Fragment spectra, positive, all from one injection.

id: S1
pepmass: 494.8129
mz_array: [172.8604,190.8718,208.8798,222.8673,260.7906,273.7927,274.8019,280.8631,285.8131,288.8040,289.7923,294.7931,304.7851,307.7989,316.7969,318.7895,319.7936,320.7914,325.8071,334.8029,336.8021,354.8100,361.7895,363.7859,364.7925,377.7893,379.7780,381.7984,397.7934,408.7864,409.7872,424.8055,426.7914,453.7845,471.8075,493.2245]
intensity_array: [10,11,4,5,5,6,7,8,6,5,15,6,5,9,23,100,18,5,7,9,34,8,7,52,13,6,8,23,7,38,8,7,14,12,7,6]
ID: Likely inorganic or metal-containing ion. (p = 0.80). RT 10.6 min.

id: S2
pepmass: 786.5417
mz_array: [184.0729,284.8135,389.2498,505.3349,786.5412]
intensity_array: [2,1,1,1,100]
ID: Tentative composition C44H78NNaO7P+. Another ion of the same compound would help confirm this. (p = 0.72). RT 9.7 min.

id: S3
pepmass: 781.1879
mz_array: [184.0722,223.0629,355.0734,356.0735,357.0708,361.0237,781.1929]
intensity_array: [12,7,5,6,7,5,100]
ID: Likely siloxane background ion. A better scan would help confirm this. (p = 0.91). RT 10.1 min.

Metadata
Organism: Homo sapiens
Instrument: maXis
This injection: treatment: after probiotic supplement; material: vaginal swab; clinical group: pregnant; method: C18 RP-UHPLC, positive, Bruker maXis Impact
Data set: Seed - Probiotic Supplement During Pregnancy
